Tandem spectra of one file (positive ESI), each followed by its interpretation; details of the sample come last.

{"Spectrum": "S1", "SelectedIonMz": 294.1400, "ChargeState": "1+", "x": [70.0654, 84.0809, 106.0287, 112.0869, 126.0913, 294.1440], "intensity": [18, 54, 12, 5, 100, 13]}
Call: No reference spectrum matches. No formula scored well. Low-mass fragments fit 84.0809 C5H10N+, 70.0654 C4H8N+. Commonly read as 84.0809 (lysine or pipecolate immonium), 70.0654 (proline immonium), though other structures fit. tR 37 s.

{"Spectrum": "S2", "SelectedIonMz": 432.2802, "ChargeState": "1+", "x": [86.0964, 87.0444, 89.0597, 133.0859, 177.1121, 415.2539], "intensity": [5, 5, 100, 69, 16, 13], "annotation": ["", "C4H7O2+", "C4H9O2+ from *CCOCCO", "C6H13O3+ from *CCOCCOCCO", "C8H17O4+ from *CCOCCOCCOCCO", "C18H39O10+ (loss of NH3)"]}
Call: Likely Nonaethylene glycol, OCCOCCOCCOCCOCCOCCOCCOCCOCCO (C18H38O10, [M+NH4]+). Class: Organooxygen compounds. tR 38 s.
Chance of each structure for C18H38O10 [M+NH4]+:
  Nonaethylene glycol, OCCOCCOCCOCCOCCOCCOCCOCCOCCO 88%
  none of these 12%

{"Spectrum": "S3", "SelectedIonMz": 443.2485, "ChargeState": "1+", "x": [73.0287, 87.0441, 89.0597, 133.0860, 177.1127, 239.0226], "intensity": [100, 7, 84, 48, 10, 5], "annotation": ["C3H5O2+", "C4H7O2+", "C4H9O2+", "C6H13O3+", "C8H17O4+", ""]}
Call: C19H39O11+; most likely C19H38O11 as [M+H]+. No structure assigned. tR 39 s.
Chance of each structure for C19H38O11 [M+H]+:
  O=COCCOCCOCCOCCOCCOCCOCCOCCOCCO (in silico) 17%
  O=C(O)CCOCCOCCOCCOCCOCCOCCOCCOCCO 5%
  none of these 78%

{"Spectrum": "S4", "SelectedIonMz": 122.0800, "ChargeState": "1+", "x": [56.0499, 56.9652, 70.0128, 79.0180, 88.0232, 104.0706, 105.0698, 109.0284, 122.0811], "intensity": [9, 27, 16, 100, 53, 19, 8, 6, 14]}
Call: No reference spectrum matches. No formula scored well. Mass differences fit H2O to 104.0706. Low-mass fragments fit 104.0706 C4H10NO2+, 56.0499 C3H6N+. tR 39 s.

{"Spectrum": "S5", "SelectedIonMz": 262.1643, "ChargeState": "1+", "x": [70.0654, 84.0445, 86.0965, 87.0441, 99.0442, 112.0869, 132.1019, 197.1285, 199.0955, 243.1338], "intensity": [100, 24, 32, 27, 9, 47, 29, 28, 9, 22], "annotation": ["", "", "", "C4H7O2+", "C5H7O2+", "", "", "", "C10H15O4+ (loss of C2H9NO)", ""]}
Call: Ion formula probably C12H24NO5+. A better scan would help confirm this. tR 40 s.

{"Spectrum": "S6", "SelectedIonMz": 231.1702, "ChargeState": "1+", "x": [72.0810, 85.0285, 86.0965, 231.1702], "intensity": [37, 10, 100, 5], "annotation": ["C4H10N+", "C4H5O2+", "C5H12N+", "precursor"]}
Call: Tentatively H-Ile-Val-OH, CCC(C)C(N)C(=O)NC(C(=O)O)C(C)C or a related isomer (C11H22N2O3, [M+H]+). Class: Carboxylic acids and derivatives. tR 42 s.
Chance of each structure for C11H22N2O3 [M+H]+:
  H-Ile-Val-OH, CCC(C)C(N)C(=O)NC(C(=O)O)C(C)C 51%
  Leucylvaline, CC(C)CC(N)C(=O)NC(C(=O)O)C(C)C 6%
  none of these 43%

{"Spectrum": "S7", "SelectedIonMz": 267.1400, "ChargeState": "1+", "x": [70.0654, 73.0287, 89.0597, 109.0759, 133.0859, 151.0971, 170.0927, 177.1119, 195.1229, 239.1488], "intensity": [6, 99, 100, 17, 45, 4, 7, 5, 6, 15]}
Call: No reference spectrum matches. No formula scored well. Low-mass fragments fit 89.0597 C4H9O2+, 73.0287 C3H5O2+. Commonly read as 89.0597 (polyethylene glycol unit), though other structures fit. tR 43 s.

{"Spectrum": "S8", "SelectedIonMz": 276.1797, "ChargeState": "1+", "x": [59.0497, 60.0449, 74.0966, 85.0285, 86.0965, 132.1019, 189.1234, 241.1079, 259.1134, 276.1812], "intensity": [39, 39, 74, 100, 88, 70, 40, 45, 45, 86], "annotation": ["C3H7O+", "C2H6NO+", "C4H12N+", "C4H5O2+", "C5H12N+", "C6H14NO2+", "", "", "", "precursor"]}
Call: Ion formula probably C13H26NO5+. A better scan would help confirm this. tR 44 s.

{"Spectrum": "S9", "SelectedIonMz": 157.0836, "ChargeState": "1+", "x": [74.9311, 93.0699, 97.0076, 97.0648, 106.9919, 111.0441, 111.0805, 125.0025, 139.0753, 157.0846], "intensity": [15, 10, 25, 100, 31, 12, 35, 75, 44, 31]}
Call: Ion formula probably C6H14NaO3+. A better scan would help confirm this. tR 45 s.

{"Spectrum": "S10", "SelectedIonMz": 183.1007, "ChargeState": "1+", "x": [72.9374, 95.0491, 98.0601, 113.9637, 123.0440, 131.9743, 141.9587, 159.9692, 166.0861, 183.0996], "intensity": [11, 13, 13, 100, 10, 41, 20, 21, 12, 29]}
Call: C10H15O3+; most likely C10H14O3 as [M+H]+. No structure assigned. Some main peaks are unassigned, so the spectrum may be mixed. tR 45 s.

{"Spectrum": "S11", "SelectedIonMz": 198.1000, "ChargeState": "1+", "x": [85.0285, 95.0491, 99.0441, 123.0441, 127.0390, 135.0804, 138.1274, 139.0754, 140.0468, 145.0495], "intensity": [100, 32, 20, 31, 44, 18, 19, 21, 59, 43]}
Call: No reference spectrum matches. No formula scored well. Low-mass fragments fit 135.0804 C9H11O+, 127.0390 C6H7O3+, 123.0441 C7H7O2+. tR 48 s.

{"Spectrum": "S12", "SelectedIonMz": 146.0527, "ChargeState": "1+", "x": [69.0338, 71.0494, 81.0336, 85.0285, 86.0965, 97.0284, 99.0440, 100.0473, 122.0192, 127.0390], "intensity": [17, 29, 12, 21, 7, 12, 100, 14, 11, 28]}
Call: Ion formula C6H9O4+; adduct and structure open. The selected precursor is its M+1 isotope peak. tR 50 s.

{"Spectrum": "S13", "SelectedIonMz": 154.0862, "ChargeState": "1+", "x": [72.9374, 94.0652, 95.0492, 97.0648, 109.0285, 109.0648, 112.0757, 113.9637, 131.9743, 154.0863], "intensity": [46, 31, 33, 21, 30, 25, 53, 100, 47, 62], "annotation": ["", "C6H8N+ (loss of C2H4O2)", "C6H7O+ (loss of C2H5NO)", "C6H9O+ (loss of C2H3NO)", "C6H5O2+ (loss of C2H7N)", "C7H9O+ (loss of CH3NO)", "C6H10NO+ (loss of C2H2O)", "", "", "precursor"]}
Call: Ion formula probably C8H12NO2+. tR 51 s.

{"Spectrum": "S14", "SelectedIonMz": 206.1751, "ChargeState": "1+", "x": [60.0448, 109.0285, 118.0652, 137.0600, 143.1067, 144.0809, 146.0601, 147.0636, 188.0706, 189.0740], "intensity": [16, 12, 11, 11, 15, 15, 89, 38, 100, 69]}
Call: Ion formula probably C10H24NO3+. A better scan would help confirm this. Some main peaks are unassigned, so the spectrum may be mixed. tR 52 s.

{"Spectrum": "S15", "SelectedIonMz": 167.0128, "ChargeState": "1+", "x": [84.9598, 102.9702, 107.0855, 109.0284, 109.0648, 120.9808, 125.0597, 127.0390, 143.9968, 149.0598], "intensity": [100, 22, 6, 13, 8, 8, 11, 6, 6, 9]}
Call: Likely calcium adduct ion: CaC5H7N2O2+. tR 53 s.

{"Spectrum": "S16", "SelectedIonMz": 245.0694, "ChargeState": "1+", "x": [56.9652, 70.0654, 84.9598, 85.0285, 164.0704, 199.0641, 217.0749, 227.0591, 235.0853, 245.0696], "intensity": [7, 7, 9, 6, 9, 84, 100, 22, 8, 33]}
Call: Likely metal adduct ion. tR 54 s.

{"Spectrum": "S17", "SelectedIonMz": 327.2000, "ChargeState": "1+", "x": [73.0286, 87.0441, 89.0598, 109.0761, 133.0859, 170.0923, 177.1122, 283.1764, 327.2003], "intensity": [8, 7, 100, 8, 57, 5, 11, 10, 5], "annotation": ["C3H5O2+", "C4H7O2+", "C4H9O2+ from *CCOCCO", "", "C6H13O3+ from *CCOCCOCCO", "", "C8H17O4+ from *CCOCCOCCOCCO", "C12H27O7+ (loss of C2H4O)", "precursor"]}
Call: Likely heptaethylene glycol, OCCOCCOCCOCCOCCOCCOCCO (C14H30O8, [M+H]+). Class: Organooxygen compounds. tR 55 s.
Chance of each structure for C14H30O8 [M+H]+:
  heptaethylene glycol, OCCOCCOCCOCCOCCOCCOCCO 73%
  none of these 27%

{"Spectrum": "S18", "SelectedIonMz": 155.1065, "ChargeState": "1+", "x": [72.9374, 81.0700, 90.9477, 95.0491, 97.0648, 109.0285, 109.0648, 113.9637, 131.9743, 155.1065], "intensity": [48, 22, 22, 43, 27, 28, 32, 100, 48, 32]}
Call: C9H15O2+; most likely C9H14O2 as [M+H]+. No structure assigned. tR 55 s.

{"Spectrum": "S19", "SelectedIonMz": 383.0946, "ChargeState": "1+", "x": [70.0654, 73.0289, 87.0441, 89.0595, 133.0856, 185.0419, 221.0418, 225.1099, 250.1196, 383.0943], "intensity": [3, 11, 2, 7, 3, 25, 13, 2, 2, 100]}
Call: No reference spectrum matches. No formula scored well. Mass differences fit C6H10O5 to 221.0418. Low-mass fragments fit 89.0595 C4H9O2+, 87.0441 C4H7O2+, 73.0289 C3H5O2+, 70.0654 C4H8N+. Commonly read as 89.0595 (polyethylene glycol unit), though other structures fit. tR 55 s.

{"Spectrum": "S20", "SelectedIonMz": 199.0597, "ChargeState": "1+", "x": [85.0285, 93.0699, 95.0491, 123.0441, 135.0805, 140.0468, 145.0496, 153.0912, 155.0703, 181.0861], "intensity": [22, 11, 41, 22, 13, 100, 11, 12, 27, 17], "annotation": ["C4H5O2+", "C7H9+", "C6H7O+", "C7H7O2+ (loss of C2H4O3)", "", "C7H8O3+•", "C6H9O4+ (loss of C3H2O)", "", "C8H11O3+ (loss of CO2)", ""]}
Call: C9H11O5+; most likely C9H10O5 as [M+H]+. No structure assigned. Class: Benzene and substituted derivatives. A better scan would help confirm this. tR 56 s.
Chance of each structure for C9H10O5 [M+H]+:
  Syringic acid, COc1cc(C(=O)O)cc(OC)c1O 30%
  3-Hydroxy-4,5-dimethoxybenzoic acid, COc1cc(C(=O)O)cc(O)c1OC 14%
  none of these 56%

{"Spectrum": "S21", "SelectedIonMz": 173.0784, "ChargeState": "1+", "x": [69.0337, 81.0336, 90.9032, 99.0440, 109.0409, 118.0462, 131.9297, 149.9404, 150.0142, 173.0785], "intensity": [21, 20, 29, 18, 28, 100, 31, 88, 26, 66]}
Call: Ion formula probably C6H14NaO4+. Some main peaks are unassigned, so the spectrum may be mixed. tR 56 s.

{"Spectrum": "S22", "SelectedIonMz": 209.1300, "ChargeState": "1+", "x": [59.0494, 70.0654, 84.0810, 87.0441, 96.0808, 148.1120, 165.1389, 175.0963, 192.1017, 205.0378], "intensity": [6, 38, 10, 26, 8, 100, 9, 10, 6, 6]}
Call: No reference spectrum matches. No formula scored well. Low-mass fragments fit 165.1389 C10H17N2+, 148.1120 C10H14N+, 96.0808 C6H10N+, 87.0441 C4H7O2+, 84.0810 C5H10N+, 70.0654 C4H8N+, 59.0494 C3H7O+. Commonly read as 70.0654 (proline immonium), though other structures fit. tR 56 s.

{"Spectrum": "S23", "SelectedIonMz": 306.1900, "ChargeState": "1+", "x": [70.0657, 86.0966, 87.0441, 95.0494, 125.0964, 127.0397, 138.0911, 143.1067, 165.0914, 225.1123], "intensity": [16, 16, 100, 19, 31, 43, 22, 70, 15, 25], "annotation": ["", "", "C4H7O2+", "C6H7O+", "C8H13O+", "C6H7O3+", "", "C8H15O2+", "C10H13O2+", "C12H17O4+ (loss of C2H11NO2)"]}
Call: Ion formula probably C14H28NO6+. tR 57 s.

{"Spectrum": "S24", "SelectedIonMz": 302.1591, "ChargeState": "1+", "x": [70.0656, 72.0811, 85.0285, 86.0965, 89.0598, 116.0705, 123.0916, 151.0395, 183.0994, 302.1558], "intensity": [45, 48, 31, 100, 64, 30, 40, 44, 35, 44], "annotation": ["C4H8N+", "C4H10N+", "C4H5O2+", "C5H12N+", "C4H9O2+", "C5H10NO2+", "", "C8H7O3+", "", ""]}
Call: Ion formula probably C14H24NO6+. A better scan would help confirm this. tR 57 s.

{"Spectrum": "S25", "SelectedIonMz": 151.0964, "ChargeState": "1+", "x": [56.9653, 89.0597, 95.0855, 105.0699, 109.0649, 119.0180, 122.0191, 123.0805, 128.0190, 133.0646], "intensity": [7, 100, 12, 14, 6, 6, 10, 14, 10, 8], "annotation": ["", "C4H9O2+ (loss of C2H6O2)", "", "", "", "", "", "", "", ""]}
Call: [M+H]+ of C6H14O4; best candidate, uncertain: Triethylene glycol, OCCOCCOCCO. tR 58 s.
Chance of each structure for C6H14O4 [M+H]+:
  Triethylene glycol, OCCOCCOCCO 53%
  none of these 47%

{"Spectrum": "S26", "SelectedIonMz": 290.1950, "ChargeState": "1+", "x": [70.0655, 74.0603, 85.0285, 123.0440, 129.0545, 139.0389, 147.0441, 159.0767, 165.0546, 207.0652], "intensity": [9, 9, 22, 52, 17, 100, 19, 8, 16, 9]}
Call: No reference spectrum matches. No formula scored well. Low-mass fragments fit 129.0545 C6H9O3+, 85.0285 C4H5O2+, 74.0603 C3H8NO+, 70.0655 C4H8N+. tR 59 s.

{"Spectrum": "S27", "SelectedIonMz": 459.2797, "ChargeState": "1+", "x": [73.0286, 87.0441, 89.0597, 133.0859, 177.1122], "intensity": [7, 8, 100, 57, 12], "annotation": ["C3H5O2+", "C4H7O2+", "C4H9O2+", "C6H13O3+", "C8H17O4+"]}
Call: [M+H]+ of C20H42O11; best candidate, uncertain: decaethylene glycol, OCCOCCOCCOCCOCCOCCOCCOCCOCCOCCO. Class: Organooxygen compounds. tR 60 s.
Chance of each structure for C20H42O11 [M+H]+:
  decaethylene glycol, OCCOCCOCCOCCOCCOCCOCCOCCOCCOCCO 67%
  none of these 33%

{"Spectrum": "S28", "SelectedIonMz": 298.1852, "ChargeState": "1+", "x": [70.0654, 87.0441, 89.0597, 103.0389, 131.0703, 133.0857, 136.0619, 175.0962, 207.1231, 253.1280], "intensity": [14, 100, 16, 18, 12, 14, 32, 16, 14, 25], "annotation": ["", "C4H7O2+", "C4H9O2+", "C4H7O3+", "C6H11O3+", "C6H13O3+", "", "", "C9H19O5+ (loss of C3H9NO2)", "C10H21O7+ (loss of C2H7N)"]}
Call: C12H28NO7+; most likely C12H24O7 as [M+NH4]+. No structure assigned. tR 61 s.
Chance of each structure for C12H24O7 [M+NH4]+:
  O=CCOCCOCCOCCOCCOCCO 7%
  1,4,7,10,13,16-hexaoxacyclooctadecan-2-ol, OC1COCCOCCOCCOCCOCCO1 5%
  none of these 88%

{"Spectrum": "S29", "SelectedIonMz": 223.1175, "ChargeState": "1+", "x": [73.0286, 89.0597, 117.0698, 133.0859, 145.0647, 155.9746, 166.1229, 177.0909, 195.1224, 200.9724], "intensity": [100, 63, 8, 22, 7, 9, 8, 32, 8, 8], "annotation": ["C3H5O2+", "C4H9O2+", "", "C6H13O3+ (loss of C3H6O3)", "", "", "", "", "C8H19O5+ (loss of CO)", ""]}
Call: [M+H]+ of C9H18O6; best candidate, uncertain: 2-[2-[2-(2-hydroxyethoxy)ethoxy]ethoxy]ethyl formate, O=COCCOCCOCCOCCO. Class: Carboxylic acids and derivatives. tR 63 s.
Chance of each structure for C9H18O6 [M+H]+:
  2-[2-[2-(2-hydroxyethoxy)ethoxy]ethoxy]ethyl formate, O=COCCOCCOCCOCCO 51%
  none of these 49%

{"Spectrum": "S30", "SelectedIonMz": 155.0701, "ChargeState": "1+", "x": [67.0546, 72.9374, 81.0700, 95.0491, 97.0648, 109.0648, 111.0440, 112.0756, 113.9636, 131.9741], "intensity": [37, 45, 53, 52, 31, 44, 44, 36, 100, 43], "annotation": ["C5H7+ (loss of C3H4O3)", "", "C6H9+ (loss of C2H2O3)", "C6H7O+ (loss of C2H4O2)", "C6H9O+ (loss of C2H2O2)", "C7H9O+ (loss of CH2O2)", "C6H7O2+ (loss of C2H4O)", "", "", ""]}
Call: Ion formula C8H11O3+; adduct and structure open. tR 63 s.

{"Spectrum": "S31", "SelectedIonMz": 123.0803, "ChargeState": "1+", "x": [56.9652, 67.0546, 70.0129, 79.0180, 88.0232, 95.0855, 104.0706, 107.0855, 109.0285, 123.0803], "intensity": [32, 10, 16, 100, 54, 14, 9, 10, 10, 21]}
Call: C8H11O+; most likely C8H10O as [M+H]+. No structure assigned. tR 64 s.

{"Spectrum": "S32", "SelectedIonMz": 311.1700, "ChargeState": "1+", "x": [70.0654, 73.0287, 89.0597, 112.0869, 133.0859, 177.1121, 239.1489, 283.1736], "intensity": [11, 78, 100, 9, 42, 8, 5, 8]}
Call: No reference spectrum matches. No formula scored well. Low-mass fragments fit 133.0859 C6H13O3+, 112.0869 C5H10N3+, 89.0597 C4H9O2+, 73.0287 C3H5O2+, 70.0654 C4H8N+. Commonly read as 133.0859 (polyethylene glycol unit), 89.0597 (polyethylene glycol unit), though other structures fit. tR 64 s.

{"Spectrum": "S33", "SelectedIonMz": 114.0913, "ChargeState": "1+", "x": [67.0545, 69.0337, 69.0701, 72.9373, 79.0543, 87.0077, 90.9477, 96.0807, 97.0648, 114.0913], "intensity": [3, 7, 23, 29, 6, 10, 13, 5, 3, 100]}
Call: Ion formula C6H12NO+; adduct and structure open. tR 65 s.

{"Spectrum": "S34", "SelectedIonMz": 443.2481, "ChargeState": "1+", "x": [73.0287, 87.0441, 89.0597, 133.0859, 177.1119], "intensity": [100, 5, 79, 38, 7], "annotation": ["C3H5O2+", "C4H7O2+", "C4H9O2+", "C6H13O3+", "C8H17O4+"]}
Call: C19H39O11+; most likely C19H38O11 as [M+H]+. No structure assigned. tR 66 s.
Chance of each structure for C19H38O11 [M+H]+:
  O=COCCOCCOCCOCCOCCOCCOCCOCCOCCO (in silico) 17%
  O=C(O)CCOCCOCCOCCOCCOCCOCCOCCOCCO 5%
  none of these 78%

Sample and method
Source given for the study: environmental samples
Instrument: Q Exactive
Preparation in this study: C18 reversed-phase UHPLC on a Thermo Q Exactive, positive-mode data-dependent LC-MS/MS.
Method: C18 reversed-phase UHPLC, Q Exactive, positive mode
Dataset: EMP 500 Metabolomics
Tags: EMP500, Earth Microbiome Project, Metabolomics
